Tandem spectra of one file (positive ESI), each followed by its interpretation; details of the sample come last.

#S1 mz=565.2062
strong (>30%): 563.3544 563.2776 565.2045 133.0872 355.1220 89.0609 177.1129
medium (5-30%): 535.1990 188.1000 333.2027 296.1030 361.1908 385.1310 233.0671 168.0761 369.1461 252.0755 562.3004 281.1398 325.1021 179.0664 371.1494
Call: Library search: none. No formula scored well. By mass alone: 168.0761 C7H10N3O2+. Observed at 230 s.

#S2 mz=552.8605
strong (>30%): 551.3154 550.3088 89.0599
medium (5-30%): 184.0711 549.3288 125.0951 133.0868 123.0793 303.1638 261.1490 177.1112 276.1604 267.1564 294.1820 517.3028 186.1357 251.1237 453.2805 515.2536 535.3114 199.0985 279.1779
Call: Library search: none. No formula scored well. By mass alone: 89.0599 C4H9O2+. Commonly read as 89.0599 (polyethylene glycol unit), though other structures fit. Observed at 230 s.

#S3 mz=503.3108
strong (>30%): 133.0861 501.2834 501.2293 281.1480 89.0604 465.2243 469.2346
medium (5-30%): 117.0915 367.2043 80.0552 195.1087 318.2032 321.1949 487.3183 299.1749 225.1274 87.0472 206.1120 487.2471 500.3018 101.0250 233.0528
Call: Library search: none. No formula scored well. By mass alone: 133.0861 C6H13O3+, 117.0915 C6H13O2+. Commonly read as 133.0861 (polyethylene glycol unit), though other structures fit. Observed at 244 s.

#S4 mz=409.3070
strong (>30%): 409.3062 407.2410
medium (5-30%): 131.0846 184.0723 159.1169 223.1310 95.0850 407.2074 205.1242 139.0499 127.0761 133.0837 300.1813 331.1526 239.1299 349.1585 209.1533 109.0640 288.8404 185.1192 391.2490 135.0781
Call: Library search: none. No formula scored well. By mass alone: 159.1169 C12H15+, 139.0499 C6H7N2O2+, 131.0846 C10H11+, 95.0850 C7H11+. Observed at 273 s.

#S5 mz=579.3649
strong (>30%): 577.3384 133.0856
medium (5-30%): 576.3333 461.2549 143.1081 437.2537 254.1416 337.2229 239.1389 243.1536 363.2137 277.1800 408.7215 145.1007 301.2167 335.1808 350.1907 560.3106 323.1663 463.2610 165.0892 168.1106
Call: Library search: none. No formula scored well. By mass alone: 145.1007 C11H13+, 133.0856 C6H13O3+. Commonly read as 133.0856 (polyethylene glycol unit), though other structures fit. Observed at 277 s.

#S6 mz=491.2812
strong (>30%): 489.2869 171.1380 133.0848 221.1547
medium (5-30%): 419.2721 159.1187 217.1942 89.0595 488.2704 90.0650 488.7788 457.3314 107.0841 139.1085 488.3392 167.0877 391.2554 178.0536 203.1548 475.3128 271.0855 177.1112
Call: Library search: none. No formula scored well. By mass alone: 171.1380 C10H19O2+, 89.0595 C4H9O2+. Commonly read as 89.0595 (polyethylene glycol unit), though other structures fit. Observed at 297 s.

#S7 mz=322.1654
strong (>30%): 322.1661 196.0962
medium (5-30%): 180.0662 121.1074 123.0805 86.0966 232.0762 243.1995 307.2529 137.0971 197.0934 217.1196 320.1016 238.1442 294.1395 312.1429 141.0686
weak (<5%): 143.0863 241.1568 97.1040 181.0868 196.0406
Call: Best ion formula, uncertain: C17H24NO5+. Observed at 311 s.

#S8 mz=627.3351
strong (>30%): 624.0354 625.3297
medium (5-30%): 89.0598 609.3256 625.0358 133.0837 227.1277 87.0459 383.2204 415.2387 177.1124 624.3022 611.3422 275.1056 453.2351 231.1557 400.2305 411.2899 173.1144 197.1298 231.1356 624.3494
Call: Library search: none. No formula scored well. Mass differences fit H2O to 609.3256. By mass alone: 89.0598 C4H9O2+. Commonly read as 89.0598 (polyethylene glycol unit), though other structures fit. Observed at 315 s.

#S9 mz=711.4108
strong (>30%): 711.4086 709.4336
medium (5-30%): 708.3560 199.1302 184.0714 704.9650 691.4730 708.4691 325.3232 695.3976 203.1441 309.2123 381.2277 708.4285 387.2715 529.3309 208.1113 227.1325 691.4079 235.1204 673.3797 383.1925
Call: Best ion formula, uncertain: C39H60NaO10+. This ion alone may not settle the call. Observed at 349 s.

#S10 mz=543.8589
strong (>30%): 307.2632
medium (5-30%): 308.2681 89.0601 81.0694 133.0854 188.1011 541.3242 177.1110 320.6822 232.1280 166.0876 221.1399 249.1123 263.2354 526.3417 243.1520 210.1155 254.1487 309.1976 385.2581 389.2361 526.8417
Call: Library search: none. No formula scored well. By mass alone: 89.0601 C4H9O2+, 81.0694 C6H9+. Commonly read as 89.0601 (polyethylene glycol unit), though other structures fit. Observed at 354 s.

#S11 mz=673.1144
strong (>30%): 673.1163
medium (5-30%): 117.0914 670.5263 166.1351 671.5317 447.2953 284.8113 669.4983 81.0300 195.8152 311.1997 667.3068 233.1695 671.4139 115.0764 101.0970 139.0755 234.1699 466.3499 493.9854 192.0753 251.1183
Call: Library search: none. No formula scored well. By mass alone: 139.0755 C8H11O2+, 117.0914 C6H13O2+. Observed at 542 s.

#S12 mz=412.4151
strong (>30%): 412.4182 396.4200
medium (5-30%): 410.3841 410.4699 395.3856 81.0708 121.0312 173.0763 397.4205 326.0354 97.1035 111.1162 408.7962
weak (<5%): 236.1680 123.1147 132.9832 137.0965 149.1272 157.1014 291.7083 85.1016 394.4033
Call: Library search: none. No formula scored well. Mass differences fit H2O to 394.4033. By mass alone: 157.1014 C12H13+, 137.0965 C9H13O+, 111.1162 C8H15+, 85.1016 C6H13+. Observed at 544 s.

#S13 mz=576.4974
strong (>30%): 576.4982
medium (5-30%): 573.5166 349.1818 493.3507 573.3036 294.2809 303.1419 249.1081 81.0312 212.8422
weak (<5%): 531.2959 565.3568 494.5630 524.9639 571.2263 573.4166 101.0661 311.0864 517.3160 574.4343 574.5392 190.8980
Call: Composition C34H67NNaO4+; not identified further. This ion alone may not settle the call. Observed at 562 s.

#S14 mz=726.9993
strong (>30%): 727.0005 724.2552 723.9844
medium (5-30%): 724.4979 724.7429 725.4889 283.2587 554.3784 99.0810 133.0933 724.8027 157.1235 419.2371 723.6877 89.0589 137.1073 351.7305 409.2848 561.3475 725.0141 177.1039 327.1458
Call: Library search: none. No formula scored well. By mass alone: 137.1073 C8H13N2+, 89.0589 C4H9O2+. Observed at 568 s.
